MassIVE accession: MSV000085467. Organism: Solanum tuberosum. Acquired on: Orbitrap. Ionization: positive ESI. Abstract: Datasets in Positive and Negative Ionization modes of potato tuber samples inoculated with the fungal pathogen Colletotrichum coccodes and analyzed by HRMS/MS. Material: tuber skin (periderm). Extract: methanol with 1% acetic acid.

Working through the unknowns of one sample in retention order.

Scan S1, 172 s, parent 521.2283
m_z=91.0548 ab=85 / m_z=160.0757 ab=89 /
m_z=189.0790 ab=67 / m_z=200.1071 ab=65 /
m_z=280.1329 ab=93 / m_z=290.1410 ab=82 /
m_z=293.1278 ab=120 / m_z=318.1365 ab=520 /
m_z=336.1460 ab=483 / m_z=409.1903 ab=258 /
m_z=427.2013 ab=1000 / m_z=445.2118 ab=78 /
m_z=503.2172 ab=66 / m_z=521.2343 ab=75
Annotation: Fragments with one fitting formula: 91.0548 C7H7+. Formula candidates: C29H33N2O7+ 0.26. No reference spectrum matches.

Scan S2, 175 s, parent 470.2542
m_z=91.0548 ab=800 id=C7H7+ / m_z=109.0652 ab=456 id=C7H9O+ /
m_z=117.0702 ab=273 id=C9H9+ / m_z=120.0811 ab=1000 id=C8H10N+ /
m_z=121.0651 ab=277 id=C8H9O+ / m_z=147.0802 ab=286 id=C10H11O+ /
m_z=216.1022 ab=256 id=C13H14NO2+ / m_z=244.1333 ab=239 id=C15H18NO2+ /
m_z=312.1592 ab=260 id=C19H22NO3+ / m_z=390.2056 ab=481 id=C25H28NO3+ (C2H8O3 lost) /
m_z=408.2175 ab=409 id=C25H30NO4+ (C2H6O2 lost) / m_z=416.2212 ab=367 id=C27H30NO3+ (3 H2O lost) /
m_z=434.2327 ab=801 id=C27H32NO4+ (2 H2O lost) / m_z=452.2435 ab=612 id=C27H34NO5+ (H2O lost)
Annotation: C27H36NO6+; most likely C27H35NO6 as [M+H]+. No structure assigned.
Chance of each structure for C27H35NO6 [M+H]+: CC(CC=CC1C2OC2(C)C(C)C2C(Cc3ccccc3)NC(=O)C12O)C(=O)C(C)(O)CC=O (in silico), p=12% | not listed, p=88%

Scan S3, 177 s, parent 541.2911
m_z=91.0548 ab=278 id=C7H7+ / m_z=105.0703 ab=75 id=C8H9+ /
m_z=120.0811 ab=138 id=C8H10N+ / m_z=135.0806 ab=69 id=C9H11O+ /
m_z=145.1013 ab=52 id=C11H13+ / m_z=161.0957 ab=51 id=C11H13O+ /
m_z=172.0754 ab=124 id=C11H10NO+ / m_z=224.1066 ab=53 id=C15H14NO+ /
m_z=250.1233 ab=51 id=C17H16NO+ / m_z=308.1634 ab=79 /
m_z=350.1747 ab=91 id=C22H24NO3+ / m_z=416.2224 ab=222 id=C27H30NO3+ /
m_z=434.2333 ab=1000 id=C27H32NO4+ / m_z=541.2897 ab=222 id=C30H41N2O7+ precursor
Annotation: C30H41N2O7+; most likely C30H37NO7 as [M+NH4]+. No structure assigned.

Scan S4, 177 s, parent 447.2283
m_z=91.0549 ab=147 id=C7H7+ / m_z=120.0810 ab=156 id=C8H10N+ /
m_z=160.0759 ab=265 id=C10H10NO+ / m_z=161.0839 ab=128 id=C10H11NO+• /
m_z=162.0915 ab=91 id=C10H12NO+ / m_z=174.0909 ab=66 id=C11H12NO+ /
m_z=176.1075 ab=66 id=C11H14NO+ / m_z=204.1024 ab=139 id=C12H14NO2+ /
m_z=212.1073 ab=105 id=C14H14NO+ / m_z=264.1382 ab=68 id=C18H18NO+ /
m_z=401.2230 ab=141 id=C26H29N2O2+ (CH2O2 lost) / m_z=411.2067 ab=189 id=C27H27N2O2+ (2 H2O lost) /
m_z=429.2173 ab=1000 id=C27H29N2O3+ (H2O lost) / m_z=447.2272 ab=456 id=C27H31N2O4+ precursor
Annotation: C27H31N2O4+; most likely C27H30N2O4 as [M+H]+. No structure assigned.

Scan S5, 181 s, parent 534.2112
m_z=115.0624 ab=47 / m_z=139.0755 ab=51 id=C8H11O2+ /
m_z=184.0733 ab=107 id=C10H11NNaO+ / m_z=350.1683 ab=47 /
m_z=383.1711 ab=106 / m_z=472.2089 ab=84 id=C27H31NNaO5+ (CH2O3 lost) /
m_z=490.2193 ab=455 id=C27H33NNaO6+ (CO2 lost) / m_z=534.2098 ab=1000 id=C28H33NNaO8+ precursor
Annotation: C28H33NNaO8+; most likely C28H33NO8 as [M+Na]+. No structure assigned. A better scan would help confirm this.
Chance of each structure for C28H33NO8 [M+Na]+: Scoparasin C, CC1CC=CC2C3OC3(C)C(C)C3C(Cc4ccc(O)cc4)NC(=O)C23OC(=O)OC=CC(C)(O)C1=O, p=15% | not listed, p=85%

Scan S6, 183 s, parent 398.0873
m_z=91.0549 ab=108 id=C7H7+ / m_z=120.0811 ab=127 id=C8H10N+ /
m_z=143.1312 ab=48 / m_z=262.0856 ab=75 id=C17H12NO2+ /
m_z=268.1321 ab=64 / m_z=306.0772 ab=109 id=C18H12NO4+ (C2H4O4 lost) /
m_z=334.0721 ab=129 id=C19H12NO5+ (CH2O2 + H2O lost) / m_z=362.0669 ab=353 id=C20H12NO6+ (2 H2O lost) /
m_z=380.0767 ab=1000 id=C20H14NO7+ (H2O lost) / m_z=380.2267 ab=54 /
m_z=398.0865 ab=126 id=C20H16NO8+ precursor
Annotation: C20H16NO8+; most likely C20H15NO8 as [M+H]+. No structure assigned. A better scan would help confirm this.

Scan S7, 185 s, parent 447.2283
m_z=91.0549 ab=186 id=C7H7+ / m_z=120.0813 ab=171 id=C8H10N+ /
m_z=160.0759 ab=286 id=C10H10NO+ / m_z=161.0837 ab=113 id=C10H11NO+• /
m_z=162.0917 ab=120 id=C10H12NO+ / m_z=176.1074 ab=73 id=C11H14NO+ /
m_z=204.1022 ab=164 id=C12H14NO2+ / m_z=212.1072 ab=96 id=C14H14NO+ /
m_z=214.1230 ab=73 id=C14H16NO+ / m_z=282.1489 ab=85 id=C18H20NO2+ /
m_z=401.2214 ab=140 id=C26H29N2O2+ (CH2O2 lost) / m_z=411.2073 ab=167 id=C27H27N2O2+ (2 H2O lost) /
m_z=429.2174 ab=1000 id=C27H29N2O3+ (H2O lost) / m_z=447.2287 ab=454 id=C27H31N2O4+ precursor
Annotation: C27H31N2O4+; most likely C27H30N2O4 as [M+H]+. No structure assigned.

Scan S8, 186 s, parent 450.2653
m_z=91.0548 ab=230 id=C7H7+ / m_z=119.0858 ab=228 id=C9H11+ /
m_z=120.0810 ab=296 id=C8H10N+ / m_z=133.1012 ab=114 id=C10H13+ /
m_z=145.1012 ab=182 id=C11H13+ / m_z=174.0918 ab=131 id=C11H12NO+ /
m_z=185.1322 ab=113 id=C14H17+ / m_z=266.1539 ab=164 id=C18H20NO+ /
m_z=292.1705 ab=244 id=C20H22NO+ / m_z=322.2165 ab=216 id=C22H28NO+ /
m_z=350.2116 ab=1000 id=C23H28NO2+ / m_z=414.2451 ab=111 id=C28H32NO2+ (2 H2O lost) /
m_z=432.2535 ab=497 id=C28H34NO3+ (H2O lost) / m_z=450.2679 ab=240 id=C28H36NO4+ precursor
Annotation: C28H36NO4+; most likely C28H35NO4 as [M+H]+. No structure assigned.
Chance of each structure for C28H35NO4 [M+H]+: 7-deoxy-cytochalasin z7, CC1=CC2C=CCC(C)C(O)C(C)C=CC(=O)OC23C(=O)NC(Cc2ccccc2)C3C1C, p=11% | not listed, p=89%
